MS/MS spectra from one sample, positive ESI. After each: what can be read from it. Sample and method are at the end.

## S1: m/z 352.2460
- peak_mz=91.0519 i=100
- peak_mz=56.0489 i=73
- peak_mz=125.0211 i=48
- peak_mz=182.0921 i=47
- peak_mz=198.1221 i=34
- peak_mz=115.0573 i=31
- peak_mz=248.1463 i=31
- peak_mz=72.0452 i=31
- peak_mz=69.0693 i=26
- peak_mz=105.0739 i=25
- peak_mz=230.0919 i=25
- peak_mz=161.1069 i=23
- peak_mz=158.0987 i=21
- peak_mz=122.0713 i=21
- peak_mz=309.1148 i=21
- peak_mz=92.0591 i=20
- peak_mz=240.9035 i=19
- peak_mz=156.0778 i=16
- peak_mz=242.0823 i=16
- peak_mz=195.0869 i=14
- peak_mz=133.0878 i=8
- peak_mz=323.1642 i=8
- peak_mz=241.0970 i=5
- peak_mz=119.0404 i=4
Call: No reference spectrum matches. No confident formula. Low-mass fragments fit 72.0452 C3H6NO+, 69.0693 C5H9+, 56.0489 C3H6N+. Retention time: 94 s.

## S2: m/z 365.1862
- peak_mz=117.0564 i=100
- peak_mz=180.0812 i=81 label=C13H10N+
- peak_mz=77.0381 i=80 label=C6H5+
- peak_mz=190.0637 i=73 label=C14H8N+
- peak_mz=165.0741 i=63
- peak_mz=191.0717 i=63
- peak_mz=106.0647 i=60 label=C7H8N+
- peak_mz=192.0809 i=53 label=C14H10N+
- peak_mz=206.0806 i=52 label=C11H12NO3+
- peak_mz=78.0319 i=42 label=C5H4N+
- peak_mz=131.0605 i=41 label=C8H7N2+
- peak_mz=152.0590 i=37
- peak_mz=79.0537 i=33 label=C6H7+
- peak_mz=123.0438 i=31 label=C7H7O2+
- peak_mz=121.0727 i=30
- peak_mz=205.0782 i=30
- peak_mz=207.0977 i=28
- peak_mz=137.1139 i=27
- peak_mz=153.0640 i=27 label=C7H9N2O2+
- peak_mz=153.0483 i=27
- peak_mz=104.0544 i=26
- peak_mz=51.0229 i=25 label=C4H3+
- peak_mz=90.0443 i=25
- peak_mz=166.0733 i=25
- peak_mz=80.0495 i=24 label=C5H6N+
- peak_mz=167.0728 i=21
- peak_mz=208.1004 i=20
- peak_mz=168.0633 i=20 label=C8H10NO3+
Call: C22H25N2O3+; most likely C22H24N2O3 as [M+H]+. No structure assigned. A better scan would help confirm this. Confidence 0.87. Retention time: 97 s.

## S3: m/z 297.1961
- peak_mz=77.0386 i=100 label=C6H5+
- peak_mz=91.0534 i=62 label=C7H7+
- peak_mz=65.0377 i=60 label=C5H5+
- peak_mz=167.0748 i=30
- peak_mz=93.0567 i=24
- peak_mz=79.0395 i=21
- peak_mz=104.0513 i=21
- peak_mz=81.0562 i=20
- peak_mz=51.0215 i=19 label=C4H3+
- peak_mz=103.0504 i=19
- peak_mz=117.0553 i=17
- peak_mz=181.0749 i=16 label=C12H9N2+
- peak_mz=153.0596 i=16
- peak_mz=168.0767 i=15
- peak_mz=166.0632 i=15 label=C12H8N+
- peak_mz=67.0471 i=14
- peak_mz=101.0368 i=14 label=C8H5+
- peak_mz=152.0594 i=13
- peak_mz=107.0657 i=13
- peak_mz=55.0553 i=11 label=C4H7+
- peak_mz=182.0845 i=10
- peak_mz=93.0671 i=10
- peak_mz=179.0588 i=10
- peak_mz=115.0528 i=9 label=C9H7+
- peak_mz=128.0529 i=9
- peak_mz=151.0530 i=8 label=C12H7+
- peak_mz=139.0551 i=8 label=C11H7+
- peak_mz=178.0612 i=8
Call: C19H25N2O+; most likely C19H24N2O as [M+H]+. No structure assigned. Confidence 0.90. Retention time: 99 s.

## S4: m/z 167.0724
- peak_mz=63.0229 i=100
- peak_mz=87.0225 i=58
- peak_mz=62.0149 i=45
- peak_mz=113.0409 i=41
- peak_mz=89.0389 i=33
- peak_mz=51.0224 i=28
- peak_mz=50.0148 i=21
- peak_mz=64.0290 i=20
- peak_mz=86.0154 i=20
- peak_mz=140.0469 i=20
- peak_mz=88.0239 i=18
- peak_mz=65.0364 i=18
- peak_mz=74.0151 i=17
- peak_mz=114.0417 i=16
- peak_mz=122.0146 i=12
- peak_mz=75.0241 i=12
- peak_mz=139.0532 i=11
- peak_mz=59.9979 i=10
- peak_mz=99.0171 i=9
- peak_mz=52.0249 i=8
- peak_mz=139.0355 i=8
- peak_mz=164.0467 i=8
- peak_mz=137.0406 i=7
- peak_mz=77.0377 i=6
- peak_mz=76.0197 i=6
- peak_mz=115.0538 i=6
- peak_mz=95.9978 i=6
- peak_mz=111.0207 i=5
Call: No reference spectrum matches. No confident formula. Losses from the precursor: C2H7N to 122.0146, 3 H2O to 113.0409. Low-mass fragments fit 89.0389 C7H5+. Retention time: 101 s.

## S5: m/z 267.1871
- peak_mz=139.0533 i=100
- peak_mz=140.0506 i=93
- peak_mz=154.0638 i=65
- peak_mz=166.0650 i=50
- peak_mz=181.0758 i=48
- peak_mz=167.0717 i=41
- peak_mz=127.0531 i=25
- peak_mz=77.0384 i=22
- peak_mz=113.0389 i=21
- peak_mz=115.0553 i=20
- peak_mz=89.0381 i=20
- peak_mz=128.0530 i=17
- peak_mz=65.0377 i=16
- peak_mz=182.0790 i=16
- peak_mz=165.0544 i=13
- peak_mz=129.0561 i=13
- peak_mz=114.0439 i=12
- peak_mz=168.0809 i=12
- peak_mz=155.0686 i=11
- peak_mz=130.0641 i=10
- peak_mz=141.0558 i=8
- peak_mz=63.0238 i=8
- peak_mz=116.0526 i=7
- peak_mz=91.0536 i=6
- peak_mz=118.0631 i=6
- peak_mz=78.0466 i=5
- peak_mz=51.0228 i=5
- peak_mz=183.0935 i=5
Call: Probably not a sample metabolite as such: calcium adduct ion, CaC14H29NO+. Confidence 0.55. Retention time: 101 s.

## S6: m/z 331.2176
- peak_mz=158.0953 i=100 label=C11H12N+
- peak_mz=299.1523 i=71
- peak_mz=285.1369 i=39
- peak_mz=171.1047 i=29
- peak_mz=144.0802 i=23 label=C10H10N+
- peak_mz=170.0953 i=22 label=C12H12N+
- peak_mz=159.1004 i=20
- peak_mz=115.0518 i=19
- peak_mz=284.1286 i=17
- peak_mz=258.1241 i=17
- peak_mz=157.0890 i=16
- peak_mz=286.1421 i=15
- peak_mz=300.1571 i=13
- peak_mz=143.0721 i=13
- peak_mz=156.0791 i=12 label=C11H10N+
- peak_mz=184.1091 i=12
- peak_mz=91.0547 i=12 label=C7H7+
- peak_mz=117.0571 i=10
- peak_mz=243.1027 i=9
- peak_mz=301.1660 i=9 label=C21H21N2+ (loss of C2H6)
- peak_mz=182.0967 i=8 label=C13H12N+
- peak_mz=259.1291 i=8
- peak_mz=270.1173 i=7
- peak_mz=283.1269 i=7
- peak_mz=202.0763 i=7
- peak_mz=242.0959 i=7
- peak_mz=172.1095 i=6
- peak_mz=154.0667 i=6
Call: [M]+ of C23H27N2; best candidate, uncertain: CN1C(=CC2=[N+](C)c3ccccc3C2(C)C)C(C)(C)c2ccccc21. Confidence 0.60. Retention time: 101 s.
Possible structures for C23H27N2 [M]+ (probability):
  60% CN1C(=CC2=[N+](C)c3ccccc3C2(C)C)C(C)(C)c2ccccc21
  40% not listed

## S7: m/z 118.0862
- peak_mz=58.0640 i=100 label=C3H8N+ (loss of C2H4O2)
- peak_mz=50.0148 i=26
- peak_mz=63.0214 i=18
- peak_mz=65.9243 i=16
- peak_mz=65.0246 i=8
- peak_mz=53.0416 i=6
- peak_mz=76.0252 i=4
Call: Tentative composition C5H12NO2+. Confidence 0.78. Retention time: 107 s.

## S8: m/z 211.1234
- peak_mz=77.0382 i=100 label=C6H5+
- peak_mz=139.0534 i=100 label=C11H7+ (loss of C3H8N2)
- peak_mz=51.0223 i=98 label=C4H3+
- peak_mz=65.0386 i=98 label=C5H5+
- peak_mz=167.0708 i=94
- peak_mz=91.0530 i=63 label=C7H7+
- peak_mz=166.0639 i=58 label=C12H8N+ (loss of C2H7N)
- peak_mz=115.0557 i=44
- peak_mz=52.0253 i=29
- peak_mz=140.0580 i=29
- peak_mz=63.0230 i=28 label=C5H3+
- peak_mz=117.0564 i=26
- peak_mz=78.0438 i=20
- peak_mz=80.0479 i=19 label=C5H6N+
- peak_mz=114.0439 i=18
- peak_mz=113.0353 i=17
- peak_mz=141.0695 i=16 label=C11H9+ (loss of C3H6N2)
- peak_mz=89.0424 i=16
- peak_mz=50.0146 i=16
- peak_mz=66.0467 i=15
- peak_mz=129.0661 i=13
- peak_mz=168.0755 i=13
- peak_mz=118.0658 i=13 label=C8H8N+ (loss of C6H7N)
- peak_mz=93.0570 i=12
- peak_mz=75.0198 i=11
- peak_mz=92.0530 i=10
- peak_mz=62.0120 i=10
- peak_mz=96.0416 i=9
Call: C14H15N2+; most likely C14H14N2 as [M+H]+. No structure assigned. Confidence 0.87. Retention time: 108 s.
Possible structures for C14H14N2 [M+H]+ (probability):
  7% N,N-diphenylaziridin-1-amine, c1ccc(N(c2ccccc2)N2CC2)cc1
  5% 2-ethenyl-1,1-diphenylhydrazine, C=CNN(c1ccccc1)c1ccccc1
  88% not listed

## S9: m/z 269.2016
- peak_mz=80.0491 i=100 label=C5H6N+
- peak_mz=107.0596 i=65 label=C6H7N2+
- peak_mz=93.0571 i=18
- peak_mz=168.0760 i=13
- peak_mz=108.0634 i=9
- peak_mz=53.0376 i=9 label=C4H5+
- peak_mz=92.0500 i=7 label=C6H6N+
- peak_mz=183.0883 i=7
- peak_mz=166.0646 i=7
- peak_mz=169.0859 i=7
- peak_mz=167.0699 i=6
- peak_mz=51.0227 i=6 label=C4H3+
- peak_mz=81.0564 i=6
- peak_mz=182.0838 i=5
- peak_mz=66.0475 i=5
- peak_mz=115.0508 i=5
- peak_mz=91.0509 i=5
- peak_mz=91.0406 i=5
- peak_mz=77.0384 i=5 label=C6H5+ phenyl
- peak_mz=139.0522 i=4 label=C11H7+
- peak_mz=117.0544 i=4
- peak_mz=128.0460 i=4
- peak_mz=116.0465 i=3
- peak_mz=157.0796 i=3
- peak_mz=63.0236 i=3
- peak_mz=130.0639 i=3
- peak_mz=156.0818 i=3
- peak_mz=141.0500 i=3
Call: Likely 6PPD, CC(C)CC(C)Nc1ccc(Nc2ccccc2)cc1 (C18H24N2, [M+H]+). Confidence 0.88. Retention time: 109 s.
Possible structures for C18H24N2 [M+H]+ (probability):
  88% 6PPD, CC(C)CC(C)Nc1ccc(Nc2ccccc2)cc1
  4% 4-N-hexan-2-yl-1-N-phenylbenzene-1,4-diamine, CCCCC(C)Nc1ccc(Nc2ccccc2)cc1
  8% not listed

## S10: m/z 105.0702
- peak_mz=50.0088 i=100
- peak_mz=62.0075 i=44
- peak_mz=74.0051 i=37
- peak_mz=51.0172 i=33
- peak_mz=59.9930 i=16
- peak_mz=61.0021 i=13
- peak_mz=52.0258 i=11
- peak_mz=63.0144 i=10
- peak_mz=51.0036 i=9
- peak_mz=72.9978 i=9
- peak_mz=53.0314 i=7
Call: The ion is C8H9+. Some main peaks are unassigned, so the spectrum may be mixed. Retention time: 117 s.

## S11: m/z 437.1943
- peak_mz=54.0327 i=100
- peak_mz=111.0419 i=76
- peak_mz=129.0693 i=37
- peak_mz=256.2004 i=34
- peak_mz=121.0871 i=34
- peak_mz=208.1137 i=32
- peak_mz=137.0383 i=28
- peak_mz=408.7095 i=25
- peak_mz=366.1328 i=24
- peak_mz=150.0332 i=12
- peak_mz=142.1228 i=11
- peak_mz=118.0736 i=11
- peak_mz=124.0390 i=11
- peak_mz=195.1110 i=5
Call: Tentative composition C24H30NaO6+. A better scan would help confirm this. Some main peaks are unassigned, so the spectrum may be mixed. Retention time: 134 s.

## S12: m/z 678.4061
- peak_mz=365.2081 i=100
- peak_mz=215.0630 i=58
- peak_mz=452.2329 i=53
- peak_mz=121.0390 i=48 label=C6H5N2O+
- peak_mz=324.1459 i=45
- peak_mz=211.0697 i=45
- peak_mz=434.2171 i=43
- peak_mz=163.0442 i=42
- peak_mz=335.1931 i=40
- peak_mz=98.0200 i=36 label=C2H5NNaO2+
- peak_mz=241.1120 i=35 label=C6H17N4O6+
- peak_mz=241.0741 i=34
- peak_mz=461.2727 i=33
- peak_mz=184.1061 i=31
- peak_mz=404.2115 i=31
- peak_mz=128.0281 i=30
- peak_mz=277.1908 i=30
- peak_mz=299.0833 i=29
- peak_mz=348.1985 i=29
- peak_mz=388.2113 i=28
- peak_mz=361.2260 i=28
- peak_mz=347.1937 i=28
- peak_mz=197.0529 i=27
- peak_mz=133.0986 i=27
- peak_mz=292.1256 i=27
- peak_mz=223.1759 i=23
- peak_mz=205.0639 i=23 label=C15H9O+
- peak_mz=319.1867 i=22
Call: C32H57N5NaO9+; most likely C32H57N5O9 as [M+Na]+. No structure assigned. This ion alone may not settle the call. Confidence 0.83. Retention time: 137 s.

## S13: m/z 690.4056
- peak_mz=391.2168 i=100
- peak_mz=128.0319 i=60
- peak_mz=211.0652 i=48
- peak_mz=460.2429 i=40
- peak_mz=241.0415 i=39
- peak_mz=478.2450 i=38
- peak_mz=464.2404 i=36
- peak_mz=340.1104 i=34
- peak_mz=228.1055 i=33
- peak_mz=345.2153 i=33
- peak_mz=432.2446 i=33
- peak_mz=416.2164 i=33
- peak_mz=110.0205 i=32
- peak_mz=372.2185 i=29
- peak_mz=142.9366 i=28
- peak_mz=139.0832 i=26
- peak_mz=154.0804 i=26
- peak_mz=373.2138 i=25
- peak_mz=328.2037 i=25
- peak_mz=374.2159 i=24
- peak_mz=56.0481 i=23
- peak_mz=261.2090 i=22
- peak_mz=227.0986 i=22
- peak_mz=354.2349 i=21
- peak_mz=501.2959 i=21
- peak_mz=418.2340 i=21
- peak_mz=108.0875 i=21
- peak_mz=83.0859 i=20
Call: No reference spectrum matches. No confident formula. Low-mass fragments fit 83.0859 C6H11+, 56.0481 C3H6N+. Retention time: 137 s.

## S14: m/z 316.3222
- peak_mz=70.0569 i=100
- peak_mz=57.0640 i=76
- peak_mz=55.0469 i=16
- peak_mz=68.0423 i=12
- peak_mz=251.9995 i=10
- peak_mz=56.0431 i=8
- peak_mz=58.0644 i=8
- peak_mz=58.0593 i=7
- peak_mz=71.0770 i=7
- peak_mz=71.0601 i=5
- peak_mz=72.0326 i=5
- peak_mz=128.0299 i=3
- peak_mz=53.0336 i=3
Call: The ion is C19H42NO2+. A better scan would help confirm this. Some main peaks are unassigned, so the spectrum may be mixed. Retention time: 138 s.

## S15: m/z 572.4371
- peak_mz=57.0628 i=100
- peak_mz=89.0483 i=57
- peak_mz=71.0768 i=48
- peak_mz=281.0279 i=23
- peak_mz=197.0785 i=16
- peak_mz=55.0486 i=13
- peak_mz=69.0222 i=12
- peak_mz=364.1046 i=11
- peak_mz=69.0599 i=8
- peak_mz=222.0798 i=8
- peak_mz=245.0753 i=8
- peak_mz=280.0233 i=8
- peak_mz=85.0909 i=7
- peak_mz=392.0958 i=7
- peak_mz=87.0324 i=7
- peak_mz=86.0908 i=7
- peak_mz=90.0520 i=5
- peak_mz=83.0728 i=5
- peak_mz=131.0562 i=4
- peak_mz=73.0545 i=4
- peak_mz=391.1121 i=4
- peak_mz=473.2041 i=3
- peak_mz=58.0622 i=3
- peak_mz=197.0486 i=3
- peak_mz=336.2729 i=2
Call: The ion is C28H62NO10+. A better scan would help confirm this. Some main peaks are unassigned, so the spectrum may be mixed. Retention time: 138 s.

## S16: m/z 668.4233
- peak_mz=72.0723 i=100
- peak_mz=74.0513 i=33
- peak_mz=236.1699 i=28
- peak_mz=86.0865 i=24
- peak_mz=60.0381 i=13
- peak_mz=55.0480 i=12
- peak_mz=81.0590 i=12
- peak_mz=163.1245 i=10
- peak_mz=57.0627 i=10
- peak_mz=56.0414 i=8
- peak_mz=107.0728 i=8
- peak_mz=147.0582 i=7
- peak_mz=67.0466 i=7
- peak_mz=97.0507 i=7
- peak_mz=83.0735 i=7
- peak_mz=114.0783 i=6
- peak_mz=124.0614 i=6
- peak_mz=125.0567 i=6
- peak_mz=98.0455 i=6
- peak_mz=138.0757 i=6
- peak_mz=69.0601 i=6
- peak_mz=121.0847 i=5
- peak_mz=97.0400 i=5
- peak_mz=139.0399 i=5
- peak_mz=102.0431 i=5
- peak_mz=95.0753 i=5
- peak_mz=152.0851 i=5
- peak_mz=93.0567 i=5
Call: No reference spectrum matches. No confident formula. Low-mass fragments fit 121.0847 C5H13O3+, 97.0400 C4H5N2O+. Retention time: 139 s.

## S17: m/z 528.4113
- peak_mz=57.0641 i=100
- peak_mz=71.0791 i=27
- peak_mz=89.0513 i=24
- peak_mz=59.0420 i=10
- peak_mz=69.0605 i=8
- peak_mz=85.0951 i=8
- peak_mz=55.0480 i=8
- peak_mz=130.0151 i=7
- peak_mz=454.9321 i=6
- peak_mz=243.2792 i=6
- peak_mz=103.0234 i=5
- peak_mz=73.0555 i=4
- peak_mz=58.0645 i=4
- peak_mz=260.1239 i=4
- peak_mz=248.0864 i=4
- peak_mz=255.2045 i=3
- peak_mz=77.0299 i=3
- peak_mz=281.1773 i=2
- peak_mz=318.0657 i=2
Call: Tentative composition C26H58NO9+. A better scan would help confirm this. Some main peaks are unassigned, so the spectrum may be mixed. Retention time: 139 s.

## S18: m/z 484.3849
- peak_mz=57.0695 i=100 label=C4H9+
- peak_mz=89.0594 i=25 label=C4H9O2+
- peak_mz=59.0490 i=25 label=C3H7O+
- peak_mz=55.0555 i=17 label=C4H7+
- peak_mz=71.0903 i=9
- peak_mz=379.8133 i=8
- peak_mz=284.1145 i=7
- peak_mz=356.0723 i=3
- peak_mz=73.0633 i=3
- peak_mz=218.1453 i=2
- peak_mz=341.0826 i=2
Call: C24H54NO8+; most likely C24H50O8 as [M+NH4]+. No structure assigned. Class: Organooxygen compounds. Confidence 0.87. Retention time: 140 s.
Possible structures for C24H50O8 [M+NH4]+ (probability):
  50% CCCCCCCCCCOCCOCCOCCOCCOCCOCCOCCO
  5% CC(C)CCCCCCCOCCOCCOCCOCCOCCOCCOCCO
  4% CCCCCCCCOCCOCCOCCOCCOCCOCCOCCOCC
  41% not listed

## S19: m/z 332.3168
- peak_mz=88.0773 i=100
- peak_mz=56.0483 i=95 label=C3H6N+
- peak_mz=74.0594 i=33 label=C3H8NO+
- peak_mz=57.0704 i=31 label=C4H9+
- peak_mz=58.0648 i=29 label=C3H8N+
- peak_mz=320.7492 i=16
- peak_mz=83.0584 i=16
- peak_mz=90.0572 i=16
- peak_mz=148.0748 i=15
- peak_mz=55.0545 i=15 label=C4H7+
- peak_mz=207.1008 i=15
- peak_mz=89.0814 i=10
- peak_mz=68.0487 i=7 label=C4H6N+
- peak_mz=82.0662 i=5 label=C5H8N+
Call: The ion is C19H42NO3+. Class: Organonitrogen compounds. Confidence 0.96. Retention time: 140 s.
Possible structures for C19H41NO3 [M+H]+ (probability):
  13% CCCCCCCCCCCCCCC[N+]([O-])(CCO)CCO (in silico)
  4% 2-[3-dodecoxypropyl(2-hydroxyethyl)amino]ethanol, CCCCCCCCCCCCOCCCN(CCO)CCO
  3% CCCCCCCCCCCCCCOCN(CCO)CCO (in silico)
  80% not listed

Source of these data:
Species: Antarctic bacteria
Mass spectrometer: Agilent QTOF
Study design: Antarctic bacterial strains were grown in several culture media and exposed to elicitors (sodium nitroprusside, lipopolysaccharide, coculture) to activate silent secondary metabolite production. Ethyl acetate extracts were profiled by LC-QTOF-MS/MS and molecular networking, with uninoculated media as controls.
Medium: ISP4
Treatment: lipopolysaccharide (LPS)
Title: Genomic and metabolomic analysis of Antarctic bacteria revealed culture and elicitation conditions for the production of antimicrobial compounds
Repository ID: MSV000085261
